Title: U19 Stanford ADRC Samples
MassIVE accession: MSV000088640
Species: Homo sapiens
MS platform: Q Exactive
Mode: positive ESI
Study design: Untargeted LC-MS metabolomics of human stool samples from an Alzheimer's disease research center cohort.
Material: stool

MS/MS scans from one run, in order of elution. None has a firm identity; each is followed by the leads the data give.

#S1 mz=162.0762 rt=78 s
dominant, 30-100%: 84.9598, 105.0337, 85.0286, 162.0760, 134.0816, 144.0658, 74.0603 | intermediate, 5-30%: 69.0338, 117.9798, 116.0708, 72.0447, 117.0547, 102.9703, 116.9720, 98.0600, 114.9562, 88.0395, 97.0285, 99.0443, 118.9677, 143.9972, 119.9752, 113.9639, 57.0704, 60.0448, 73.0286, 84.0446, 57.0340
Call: The ion is C6H12NO4+. (p = 0.99).
Peak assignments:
  162.0760 precursor
  144.0658 C6H10NO3+ loss of H2O
  134.0816 C5H12NO3+ loss of CO
  117.0547 C5H9O3+ loss of CH3NO
  116.0708 C5H10NO2+ loss of CH2O2
  99.0443 C5H7O2+ loss of CH5NO2
  98.0600 C5H8NO+ loss of CH2O2 + H2O
  97.0285 C5H5O2+ loss of CH7NO2
  88.0395 C3H6NO2+ loss of C3H6O2
  85.0286 C4H5O2+ loss of C2H7NO2
  84.0446 C4H6NO+ loss of C2H6O3
  74.0603 C3H8NO+ loss of C3H4O3
  73.0286 C3H5O2+ loss of C3H7NO2
  72.0447 C3H6NO+ loss of C3H6O3
  69.0338 C4H5O+ loss of C2H7NO3
  60.0448 C2H6NO+
  57.0704 C4H9+
  57.0340 C3H5O+

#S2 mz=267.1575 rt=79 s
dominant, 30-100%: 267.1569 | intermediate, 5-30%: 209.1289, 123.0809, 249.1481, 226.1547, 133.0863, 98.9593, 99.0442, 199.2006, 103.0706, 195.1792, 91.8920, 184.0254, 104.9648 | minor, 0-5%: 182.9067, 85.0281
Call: Losses from the precursor: H2O to 249.1481. Low-mass fragments fit 133.0863 C6H13O3+, 99.0442 C5H7O2+, 85.0281 C4H5O2+. Commonly read as 133.0863 (polyethylene glycol unit), though other structures fit.

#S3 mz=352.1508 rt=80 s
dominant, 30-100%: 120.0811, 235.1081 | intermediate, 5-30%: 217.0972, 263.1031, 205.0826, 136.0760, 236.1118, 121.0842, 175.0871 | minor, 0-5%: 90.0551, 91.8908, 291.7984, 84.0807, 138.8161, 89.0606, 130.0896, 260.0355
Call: [M+H]+ of C16H21N3O6; probably Phe-Asp-Ala, CC(NC(=O)C(CC(=O)O)NC(=O)C(N)Cc1ccccc1)C(=O)O or a near isomer. (p = 0.74).
Structure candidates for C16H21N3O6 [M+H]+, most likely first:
  Phe-Asp-Ala, CC(NC(=O)C(CC(=O)O)NC(=O)C(N)Cc1ccccc1)C(=O)O, p=0.74
  none of these, p=0.26
Peak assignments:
  263.1031 C13H15N2O4+ loss of C3H7NO2
  235.1081 C12H15N2O3+
  217.0972 C12H13N2O2+
  205.0826 C7H13N2O5+
  175.0871 C10H11N2O+
  136.0760 C8H10NO+
  120.0811 C8H10N+
  90.0551 C3H8NO2+

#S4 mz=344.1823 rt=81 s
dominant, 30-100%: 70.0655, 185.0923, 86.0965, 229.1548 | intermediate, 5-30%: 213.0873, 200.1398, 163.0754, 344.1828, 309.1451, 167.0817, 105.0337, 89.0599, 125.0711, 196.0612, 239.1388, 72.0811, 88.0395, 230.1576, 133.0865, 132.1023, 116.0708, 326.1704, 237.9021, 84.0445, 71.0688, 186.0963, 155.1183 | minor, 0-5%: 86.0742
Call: Tentatively Asp-Pro-Ile, CCC(C)C(NC(=O)C1CCCN1C(=O)C(N)CC(=O)O)C(=O)O or a related isomer (C15H25N3O6, [M+H]+). (p = 0.52).
Structure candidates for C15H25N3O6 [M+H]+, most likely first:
  Asp-Pro-Ile, CCC(C)C(NC(=O)C1CCCN1C(=O)C(N)CC(=O)O)C(=O)O, p=0.24
  Asp-Pro-Leu, CC(C)CC(NC(=O)C1CCCN1C(=O)C(N)CC(=O)O)C(=O)O, p=0.16
  none of these, p=0.60
Peak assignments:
  344.1828 precursor
  309.1451 C15H21N2O5+ loss of H2O + NH3
  239.1388 C12H19N2O3+
  229.1548 C11H21N2O3+
  213.0873 C9H13N2O4+
  200.1398 C9H18N3O2+
  196.0612 C9H10NO4+
  185.0923 C8H13N2O3+
  167.0817 C8H11N2O2+
  163.0754 C10H11O2+
  155.1183 C8H15N2O+
  133.0865 C6H13O3+
  132.1023 C6H14NO2+
  125.0711 C6H9N2O+
  116.0708 C5H10NO2+
  105.0337 C7H5O+
  89.0599 C4H9O2+
  88.0395 C3H6NO2+
  86.0965 C5H12N+
  84.0445 C4H6NO+
  72.0811 C4H10N+
  70.0655 C4H8N+

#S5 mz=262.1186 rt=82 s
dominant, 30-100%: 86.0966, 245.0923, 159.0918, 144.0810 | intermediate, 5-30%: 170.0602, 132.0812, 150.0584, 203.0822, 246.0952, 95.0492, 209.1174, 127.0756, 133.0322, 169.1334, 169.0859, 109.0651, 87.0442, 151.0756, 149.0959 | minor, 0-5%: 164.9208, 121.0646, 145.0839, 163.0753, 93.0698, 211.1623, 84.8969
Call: [M+H]+ of C13H15N3O3; probably Trp-gly, NC(Cc1c[nH]c2ccccc12)C(=O)NCC(=O)O or a near isomer. Likely class: Carboxylic acids and derivatives. (p = 0.74).
Structure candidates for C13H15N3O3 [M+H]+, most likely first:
  Trp-gly, NC(Cc1c[nH]c2ccccc12)C(=O)NCC(=O)O, p=0.74
  none of these, p=0.26
Peak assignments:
  245.0923 C13H13N2O3+ loss of NH3
  203.0822 C11H11N2O2+ loss of C2H5NO
  170.0602 C11H8NO+ loss of C2H8N2O2
  169.0859 C9H13O3+ loss of C4H3N3
  163.0753 C10H11O2+ loss of C3H5N3O
  159.0918 C10H11N2+
  151.0756 C9H11O2+
  149.0959 C10H13O+
  144.0810 C10H10N+
  132.0812 C9H10N+
  127.0756 C7H11O2+
  121.0646 C8H9O+
  109.0651 C7H9O+
  95.0492 C6H7O+
  87.0442 C4H7O2+
  86.0966 C5H12N+

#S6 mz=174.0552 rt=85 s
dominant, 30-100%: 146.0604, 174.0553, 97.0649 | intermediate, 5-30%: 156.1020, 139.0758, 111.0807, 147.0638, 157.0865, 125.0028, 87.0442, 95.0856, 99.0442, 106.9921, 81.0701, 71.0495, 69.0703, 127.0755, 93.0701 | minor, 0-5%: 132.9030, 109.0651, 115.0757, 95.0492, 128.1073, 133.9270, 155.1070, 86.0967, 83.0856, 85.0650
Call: C10H8NO2+; most likely C10H7NO2 as [M+H]+. No structure assigned.

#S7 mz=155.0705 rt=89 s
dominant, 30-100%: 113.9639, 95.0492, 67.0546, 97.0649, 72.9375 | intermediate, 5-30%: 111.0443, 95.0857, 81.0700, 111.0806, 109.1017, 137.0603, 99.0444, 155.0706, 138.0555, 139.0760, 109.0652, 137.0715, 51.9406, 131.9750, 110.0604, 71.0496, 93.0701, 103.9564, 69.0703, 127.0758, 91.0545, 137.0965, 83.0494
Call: The ion is C8H11O3+. (p = 0.96).
Peak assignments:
  155.0706 precursor
  137.0603 C8H9O2+ loss of H2O
  127.0758 C7H11O2+ loss of CO
  111.0806 C7H11O+ loss of CO2
  111.0443 C6H7O2+ loss of C2H4O
  109.0652 C7H9O+ loss of CH2O2
  99.0444 C5H7O2+ loss of C3H4O
  97.0649 C6H9O+ loss of C2H2O2
  95.0492 C6H7O+ loss of C2H4O2
  93.0701 C7H9+ loss of CH2O3
  91.0545 C7H7+ loss of CH2O2 + H2O
  83.0494 C5H7O+ loss of C3H4O2
  81.0700 C6H9+ loss of C2H2O3
  71.0496 C4H7O+ loss of C4H4O2
  69.0703 C5H9+ loss of C3H2O3
  67.0546 C5H7+ loss of C3H4O3

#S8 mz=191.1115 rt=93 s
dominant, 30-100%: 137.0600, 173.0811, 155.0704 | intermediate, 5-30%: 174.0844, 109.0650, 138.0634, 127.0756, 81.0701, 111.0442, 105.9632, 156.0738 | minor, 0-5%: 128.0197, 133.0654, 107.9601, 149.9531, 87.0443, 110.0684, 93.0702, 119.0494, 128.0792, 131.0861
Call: C8H16NO4+; most likely C8H12O4 as [M+NH4]+. No structure assigned. What was isolated is the M+1 isotope of that ion. (p = 0.85)
